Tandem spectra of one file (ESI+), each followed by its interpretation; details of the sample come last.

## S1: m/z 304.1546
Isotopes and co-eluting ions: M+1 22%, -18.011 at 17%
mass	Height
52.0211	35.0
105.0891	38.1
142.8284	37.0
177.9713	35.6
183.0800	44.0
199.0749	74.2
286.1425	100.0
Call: Likely formula C17H21NO4 ([M+H]+, ion C17H22NO4+). Estimated probability 0.70. Retention time: 342 s. Energy setting: 35.
Peak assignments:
  286.1425: C17H20NO3+ loss of H2O
  199.0749: C13H11O2+
  183.0800: C13H11O+
Possible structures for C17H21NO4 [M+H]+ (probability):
  Hydromorphinol, CN1CCC23c4c5ccc(O)c4OC2C(O)CCC3(O)C1C5 0.46
  something else 0.54

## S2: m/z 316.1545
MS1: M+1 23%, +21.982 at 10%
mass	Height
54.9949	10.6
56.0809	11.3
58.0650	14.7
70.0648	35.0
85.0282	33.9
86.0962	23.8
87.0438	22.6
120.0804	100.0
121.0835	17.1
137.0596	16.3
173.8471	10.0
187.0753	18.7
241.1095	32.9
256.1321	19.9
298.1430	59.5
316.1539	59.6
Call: [M+H]+ of C18H21NO4, probably oxycodone, COc1ccc2c3c1OC1C(=O)CCC4(O)C(C2)N(C)CCC314. Estimated probability 0.78. Retention time: 363 s. Energy setting: 35.
Peak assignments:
  316.1539: precursor
  298.1430: C18H20NO3+ loss of H2O
  256.1321: C16H18NO2+ loss of C2H4O2
  241.1095: C15H15NO2+•
  187.0753: C12H11O2+
  137.0596: C8H9O2+
  120.0804: C8H10N+
  87.0438: C4H7O2+
  86.0962: C5H12N+
  85.0282: C4H5O2+
  70.0648: C4H8N+
  58.0650: C3H8N+
Possible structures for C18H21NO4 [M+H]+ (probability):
  oxycodone, COc1ccc2c3c1OC1C(=O)CCC4(O)C(C2)N(C)CCC314 0.78
  something else 0.22

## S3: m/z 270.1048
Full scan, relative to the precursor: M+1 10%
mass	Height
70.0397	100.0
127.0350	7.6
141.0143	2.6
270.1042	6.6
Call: [M+H]+ of C12H13F2N3O2; best candidate, uncertain: CC(O)C(O)(Cn1cncn1)c1ccc(F)cc1F. Estimated probability 0.66. Retention time: 407 s. Energy setting: 35.
Peak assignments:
  270.1042: precursor
  127.0350: C7H5F2+
Possible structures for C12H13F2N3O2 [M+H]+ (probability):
  CC(O)C(O)(Cn1cncn1)c1ccc(F)cc1F 0.66
  something else 0.34

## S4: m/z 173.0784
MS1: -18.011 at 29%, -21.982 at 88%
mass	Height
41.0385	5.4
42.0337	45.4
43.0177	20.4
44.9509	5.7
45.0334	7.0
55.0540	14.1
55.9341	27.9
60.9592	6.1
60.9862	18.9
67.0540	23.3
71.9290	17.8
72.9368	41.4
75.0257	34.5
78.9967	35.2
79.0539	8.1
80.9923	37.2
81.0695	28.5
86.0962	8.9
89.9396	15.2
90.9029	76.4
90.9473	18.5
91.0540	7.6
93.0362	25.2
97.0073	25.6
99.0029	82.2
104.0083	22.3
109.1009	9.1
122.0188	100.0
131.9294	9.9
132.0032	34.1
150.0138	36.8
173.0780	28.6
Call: Ion formula C6H14NaO4+; adduct and structure open. Another ion of the same compound would help confirm this. Much of the strong signal is not assigned to this ion. Retention time: 421 s. Energy setting: 35.

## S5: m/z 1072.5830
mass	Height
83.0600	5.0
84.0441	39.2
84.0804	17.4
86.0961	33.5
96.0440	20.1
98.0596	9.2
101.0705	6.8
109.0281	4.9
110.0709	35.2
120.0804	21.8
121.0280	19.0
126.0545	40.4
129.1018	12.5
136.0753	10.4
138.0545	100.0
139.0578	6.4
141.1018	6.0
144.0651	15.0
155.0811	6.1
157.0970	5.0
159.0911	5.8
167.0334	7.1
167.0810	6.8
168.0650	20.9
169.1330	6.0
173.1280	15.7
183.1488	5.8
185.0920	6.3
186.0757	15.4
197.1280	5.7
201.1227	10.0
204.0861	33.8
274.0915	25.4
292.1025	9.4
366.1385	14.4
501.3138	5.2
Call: Fragments with one fitting formula: 173.1280 C8H17N2O2+, 169.1330 C9H17N2O+, 168.0650 C8H10NO3+, 167.0810 C8H11N2O2+, 159.0911 C10H11N2+, 155.0811 C7H11N2O2+, 144.0651 C6H10NO3+, 141.1018 C7H13N2O+, 138.0545 C7H8NO2+, 136.0753 C8H10NO+, 129.1018 C6H13N2O+, 126.0545 C6H8NO2+, 120.0804 C8H10N+, 110.0709 C5H8N3+, 101.0705 C4H9N2O+, 98.0596 C5H8NO+, 96.0440 C5H6NO+, 86.0961 C5H12N+, 84.0804 C5H10N+, 84.0441 C4H6NO+. The spectrum may be mixed. Retention time: 441 s. Energy setting: 35.

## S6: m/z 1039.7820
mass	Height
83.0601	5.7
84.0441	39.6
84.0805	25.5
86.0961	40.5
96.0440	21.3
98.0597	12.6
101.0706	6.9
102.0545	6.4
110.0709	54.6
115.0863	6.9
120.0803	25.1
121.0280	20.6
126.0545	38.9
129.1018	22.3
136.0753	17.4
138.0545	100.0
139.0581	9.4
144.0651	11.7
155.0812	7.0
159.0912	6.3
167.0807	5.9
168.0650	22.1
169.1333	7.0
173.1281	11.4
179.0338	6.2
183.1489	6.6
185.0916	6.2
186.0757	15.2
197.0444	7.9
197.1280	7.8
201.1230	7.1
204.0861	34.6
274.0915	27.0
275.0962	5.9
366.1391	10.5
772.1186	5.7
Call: Fragments with one fitting formula: 173.1281 C8H17N2O2+, 169.1333 C9H17N2O+, 168.0650 C8H10NO3+, 167.0807 C8H11N2O2+, 159.0912 C10H11N2+, 155.0812 C7H11N2O2+, 144.0651 C6H10NO3+, 138.0545 C7H8NO2+, 136.0753 C8H10NO+, 129.1018 C6H13N2O+, 126.0545 C6H8NO2+, 120.0803 C8H10N+, 115.0863 C5H11N2O+, 110.0709 C5H8N3+, 102.0545 C4H8NO2+, 101.0706 C4H9N2O+, 98.0597 C5H8NO+, 96.0440 C5H6NO+, 86.0961 C5H12N+, 84.0805 C5H10N+, 84.0441 C4H6NO+, 83.0601 C4H7N2+. Retention time: 441 s. Energy setting: 35.

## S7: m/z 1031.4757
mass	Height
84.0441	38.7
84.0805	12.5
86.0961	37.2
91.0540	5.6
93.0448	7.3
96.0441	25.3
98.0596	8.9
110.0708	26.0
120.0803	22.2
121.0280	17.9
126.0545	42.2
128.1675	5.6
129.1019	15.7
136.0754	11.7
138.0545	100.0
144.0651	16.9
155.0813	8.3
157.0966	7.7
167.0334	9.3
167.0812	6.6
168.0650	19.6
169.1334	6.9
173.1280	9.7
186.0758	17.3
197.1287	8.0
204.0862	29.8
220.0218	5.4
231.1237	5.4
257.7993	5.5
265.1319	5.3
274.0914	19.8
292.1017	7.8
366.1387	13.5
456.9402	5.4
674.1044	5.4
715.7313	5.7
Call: Fragments with one fitting formula: 173.1280 C8H17N2O2+, 169.1334 C9H17N2O+, 168.0650 C8H10NO3+, 167.0812 C8H11N2O2+, 157.0966 C7H13N2O2+, 155.0813 C7H11N2O2+, 144.0651 C6H10NO3+, 138.0545 C7H8NO2+, 136.0754 C8H10NO+, 129.1019 C6H13N2O+, 126.0545 C6H8NO2+, 120.0803 C8H10N+, 110.0708 C5H8N3+, 98.0596 C5H8NO+, 96.0441 C5H6NO+, 93.0448 C5H5N2+, 91.0540 C7H7+, 86.0961 C5H12N+, 84.0805 C5H10N+, 84.0441 C4H6NO+. Retention time: 442 s. Energy setting: 35.

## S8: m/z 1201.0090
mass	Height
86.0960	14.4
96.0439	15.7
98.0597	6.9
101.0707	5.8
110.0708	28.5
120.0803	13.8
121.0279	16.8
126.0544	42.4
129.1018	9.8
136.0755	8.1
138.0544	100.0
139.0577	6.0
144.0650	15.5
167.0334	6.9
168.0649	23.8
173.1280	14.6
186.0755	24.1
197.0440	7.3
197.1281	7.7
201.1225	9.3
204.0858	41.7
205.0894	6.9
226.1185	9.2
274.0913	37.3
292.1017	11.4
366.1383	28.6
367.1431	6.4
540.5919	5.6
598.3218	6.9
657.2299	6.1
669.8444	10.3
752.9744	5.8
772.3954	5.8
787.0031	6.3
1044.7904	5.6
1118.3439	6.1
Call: Fragments with one fitting formula: 173.1280 C8H17N2O2+, 168.0649 C8H10NO3+, 144.0650 C6H10NO3+, 138.0544 C7H8NO2+, 136.0755 C8H10NO+, 129.1018 C6H13N2O+, 126.0544 C6H8NO2+, 120.0803 C8H10N+, 110.0708 C5H8N3+, 101.0707 C4H9N2O+, 98.0597 C5H8NO+, 96.0439 C5H6NO+, 86.0960 C5H12N+. Retention time: 442 s. Energy setting: 35.

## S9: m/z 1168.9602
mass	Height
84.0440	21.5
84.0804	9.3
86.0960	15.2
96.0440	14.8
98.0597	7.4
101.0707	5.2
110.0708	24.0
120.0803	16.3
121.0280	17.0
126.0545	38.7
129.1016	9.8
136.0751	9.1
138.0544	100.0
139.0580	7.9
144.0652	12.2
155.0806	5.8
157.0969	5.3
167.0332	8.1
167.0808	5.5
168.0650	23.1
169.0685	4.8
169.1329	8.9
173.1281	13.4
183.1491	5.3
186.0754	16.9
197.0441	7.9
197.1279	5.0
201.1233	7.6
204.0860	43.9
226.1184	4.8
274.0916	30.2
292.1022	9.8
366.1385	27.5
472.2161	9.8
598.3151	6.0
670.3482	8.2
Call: Fragments with one fitting formula: 173.1281 C8H17N2O2+, 169.1329 C9H17N2O+, 168.0650 C8H10NO3+, 167.0808 C8H11N2O2+, 157.0969 C7H13N2O2+, 155.0806 C7H11N2O2+, 144.0652 C6H10NO3+, 138.0544 C7H8NO2+, 136.0751 C8H10NO+, 129.1016 C6H13N2O+, 126.0545 C6H8NO2+, 120.0803 C8H10N+, 110.0708 C5H8N3+, 101.0707 C4H9N2O+, 98.0597 C5H8NO+, 96.0440 C5H6NO+, 86.0960 C5H12N+, 84.0804 C5H10N+, 84.0440 C4H6NO+. Retention time: 442 s. Energy setting: 35.

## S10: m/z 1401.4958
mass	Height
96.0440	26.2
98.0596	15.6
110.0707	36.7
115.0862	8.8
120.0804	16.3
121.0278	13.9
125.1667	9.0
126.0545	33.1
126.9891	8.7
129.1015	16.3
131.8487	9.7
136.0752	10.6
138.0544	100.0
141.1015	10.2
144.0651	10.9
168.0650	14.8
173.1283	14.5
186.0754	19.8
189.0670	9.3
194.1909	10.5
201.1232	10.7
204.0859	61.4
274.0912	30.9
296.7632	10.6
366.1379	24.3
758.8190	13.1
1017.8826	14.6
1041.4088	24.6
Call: Fragments with one fitting formula: 173.1283 C8H17N2O2+, 168.0650 C8H10NO3+, 144.0651 C6H10NO3+, 141.1015 C7H13N2O+, 138.0544 C7H8NO2+, 136.0752 C8H10NO+, 129.1015 C6H13N2O+, 126.0545 C6H8NO2+, 120.0804 C8H10N+, 115.0862 C5H11N2O+, 110.0707 C5H8N3+, 98.0596 C5H8NO+, 96.0440 C5H6NO+. Retention time: 443 s. Energy setting: 35.

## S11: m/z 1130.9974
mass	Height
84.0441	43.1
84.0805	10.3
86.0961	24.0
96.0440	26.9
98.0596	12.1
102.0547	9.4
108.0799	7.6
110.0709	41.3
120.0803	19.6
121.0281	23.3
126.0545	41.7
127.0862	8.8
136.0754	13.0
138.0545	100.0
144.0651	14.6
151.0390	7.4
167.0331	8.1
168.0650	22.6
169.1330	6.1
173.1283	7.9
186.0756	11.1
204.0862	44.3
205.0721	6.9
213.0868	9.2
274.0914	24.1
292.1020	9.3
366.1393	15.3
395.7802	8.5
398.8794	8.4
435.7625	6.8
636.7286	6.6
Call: Fragments with one fitting formula: 173.1283 C8H17N2O2+, 169.1330 C9H17N2O+, 168.0650 C8H10NO3+, 144.0651 C6H10NO3+, 138.0545 C7H8NO2+, 136.0754 C8H10NO+, 127.0862 C6H11N2O+, 126.0545 C6H8NO2+, 120.0803 C8H10N+, 110.0709 C5H8N3+, 102.0547 C4H8NO2+, 98.0596 C5H8NO+, 96.0440 C5H6NO+, 86.0961 C5H12N+, 84.0805 C5H10N+, 84.0441 C4H6NO+. Retention time: 443 s. Energy setting: 35.

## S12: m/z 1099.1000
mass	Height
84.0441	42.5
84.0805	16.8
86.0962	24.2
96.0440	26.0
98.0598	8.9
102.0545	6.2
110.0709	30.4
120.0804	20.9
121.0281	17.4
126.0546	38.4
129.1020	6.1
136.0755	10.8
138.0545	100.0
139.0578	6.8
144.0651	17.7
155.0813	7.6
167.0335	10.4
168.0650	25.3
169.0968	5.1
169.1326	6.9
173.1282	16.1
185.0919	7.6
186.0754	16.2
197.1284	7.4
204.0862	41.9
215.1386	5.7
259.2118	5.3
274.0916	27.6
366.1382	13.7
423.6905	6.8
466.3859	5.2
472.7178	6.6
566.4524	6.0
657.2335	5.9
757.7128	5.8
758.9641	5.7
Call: Fragments with one fitting formula: 173.1282 C8H17N2O2+, 169.1326 C9H17N2O+, 169.0968 C8H13N2O2+, 168.0650 C8H10NO3+, 155.0813 C7H11N2O2+, 144.0651 C6H10NO3+, 138.0545 C7H8NO2+, 136.0755 C8H10NO+, 129.1020 C6H13N2O+, 126.0546 C6H8NO2+, 120.0804 C8H10N+, 110.0709 C5H8N3+, 102.0545 C4H8NO2+, 98.0598 C5H8NO+, 96.0440 C5H6NO+, 86.0962 C5H12N+, 84.0805 C5H10N+, 84.0441 C4H6NO+. Retention time: 444 s. Energy setting: 35.

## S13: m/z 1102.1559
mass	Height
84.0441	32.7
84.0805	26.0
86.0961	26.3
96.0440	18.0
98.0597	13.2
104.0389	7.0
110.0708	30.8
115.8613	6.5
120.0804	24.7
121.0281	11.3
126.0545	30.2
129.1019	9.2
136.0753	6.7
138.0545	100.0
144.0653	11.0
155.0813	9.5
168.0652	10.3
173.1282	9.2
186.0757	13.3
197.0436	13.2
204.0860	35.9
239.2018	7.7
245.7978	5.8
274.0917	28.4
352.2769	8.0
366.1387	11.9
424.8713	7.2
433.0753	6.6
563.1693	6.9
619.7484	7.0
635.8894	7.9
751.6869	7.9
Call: Fragments with one fitting formula: 173.1282 C8H17N2O2+, 168.0652 C8H10NO3+, 155.0813 C7H11N2O2+, 144.0653 C6H10NO3+, 138.0545 C7H8NO2+, 136.0753 C8H10NO+, 129.1019 C6H13N2O+, 126.0545 C6H8NO2+, 120.0804 C8H10N+, 110.0708 C5H8N3+, 98.0597 C5H8NO+, 96.0440 C5H6NO+, 86.0961 C5H12N+, 84.0805 C5H10N+, 84.0441 C4H6NO+. Retention time: 444 s. Energy setting: 35.

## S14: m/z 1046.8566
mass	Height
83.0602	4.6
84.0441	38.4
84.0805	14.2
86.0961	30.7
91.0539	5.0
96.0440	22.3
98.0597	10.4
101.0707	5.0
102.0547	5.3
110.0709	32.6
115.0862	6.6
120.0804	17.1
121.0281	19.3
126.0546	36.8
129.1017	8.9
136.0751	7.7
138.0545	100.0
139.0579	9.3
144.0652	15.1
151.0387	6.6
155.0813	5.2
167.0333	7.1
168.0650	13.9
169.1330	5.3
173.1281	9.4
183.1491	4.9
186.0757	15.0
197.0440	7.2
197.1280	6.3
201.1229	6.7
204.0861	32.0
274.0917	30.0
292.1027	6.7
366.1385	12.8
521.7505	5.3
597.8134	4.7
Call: Fragments with one fitting formula: 173.1281 C8H17N2O2+, 169.1330 C9H17N2O+, 168.0650 C8H10NO3+, 155.0813 C7H11N2O2+, 144.0652 C6H10NO3+, 138.0545 C7H8NO2+, 136.0751 C8H10NO+, 129.1017 C6H13N2O+, 126.0546 C6H8NO2+, 120.0804 C8H10N+, 115.0862 C5H11N2O+, 110.0709 C5H8N3+, 102.0547 C4H8NO2+, 101.0707 C4H9N2O+, 98.0597 C5H8NO+, 96.0440 C5H6NO+, 86.0961 C5H12N+, 84.0805 C5H10N+, 84.0441 C4H6NO+. Retention time: 445 s. Energy setting: 35.

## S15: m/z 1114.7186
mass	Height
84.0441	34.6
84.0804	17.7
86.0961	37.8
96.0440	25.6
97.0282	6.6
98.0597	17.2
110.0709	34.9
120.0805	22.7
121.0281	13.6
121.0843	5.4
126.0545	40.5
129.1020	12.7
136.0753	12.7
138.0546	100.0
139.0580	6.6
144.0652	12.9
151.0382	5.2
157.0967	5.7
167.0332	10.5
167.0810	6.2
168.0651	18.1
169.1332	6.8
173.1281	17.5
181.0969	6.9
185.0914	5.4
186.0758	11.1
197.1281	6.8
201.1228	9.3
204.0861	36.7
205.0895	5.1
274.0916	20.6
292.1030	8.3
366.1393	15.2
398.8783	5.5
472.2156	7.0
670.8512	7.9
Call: Fragments with one fitting formula: 173.1281 C8H17N2O2+, 169.1332 C9H17N2O+, 168.0651 C8H10NO3+, 167.0810 C8H11N2O2+, 157.0967 C7H13N2O2+, 151.0382 C8H7O3+, 144.0652 C6H10NO3+, 138.0546 C7H8NO2+, 136.0753 C8H10NO+, 129.1020 C6H13N2O+, 126.0545 C6H8NO2+, 120.0805 C8H10N+, 110.0709 C5H8N3+, 98.0597 C5H8NO+, 97.0282 C5H5O2+, 96.0440 C5H6NO+, 86.0961 C5H12N+, 84.0804 C5H10N+, 84.0441 C4H6NO+. Retention time: 445 s. Energy setting: 35.

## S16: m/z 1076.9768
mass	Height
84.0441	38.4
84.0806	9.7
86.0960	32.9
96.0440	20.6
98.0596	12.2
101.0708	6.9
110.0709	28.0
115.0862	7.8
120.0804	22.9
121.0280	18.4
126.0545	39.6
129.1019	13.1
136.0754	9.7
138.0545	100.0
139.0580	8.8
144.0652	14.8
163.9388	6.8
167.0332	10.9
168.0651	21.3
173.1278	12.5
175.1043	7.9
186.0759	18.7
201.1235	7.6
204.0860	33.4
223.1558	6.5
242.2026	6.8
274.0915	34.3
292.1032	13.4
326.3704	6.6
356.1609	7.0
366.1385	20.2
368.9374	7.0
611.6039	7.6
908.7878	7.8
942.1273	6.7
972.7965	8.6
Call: Fragments with one fitting formula: 173.1278 C8H17N2O2+, 168.0651 C8H10NO3+, 144.0652 C6H10NO3+, 138.0545 C7H8NO2+, 136.0754 C8H10NO+, 129.1019 C6H13N2O+, 126.0545 C6H8NO2+, 120.0804 C8H10N+, 115.0862 C5H11N2O+, 110.0709 C5H8N3+, 101.0708 C4H9N2O+, 98.0596 C5H8NO+, 96.0440 C5H6NO+, 86.0960 C5H12N+, 84.0806 C5H10N+, 84.0441 C4H6NO+. Retention time: 445 s. Energy setting: 35.

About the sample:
Sample origin: Homo sapiens
Instrument: Thermo Orbitrap Fusion Lumos Tribrid
Sample: clinical group: leukemia, long-term responder to CD19 CAR T therapy; method: reversed-phase positive; time: day 28 after CAR T infusion; material: bone marrow serum; treatment: CD19 CAR T cell therapy; sample source: Bone marrow serum
Title: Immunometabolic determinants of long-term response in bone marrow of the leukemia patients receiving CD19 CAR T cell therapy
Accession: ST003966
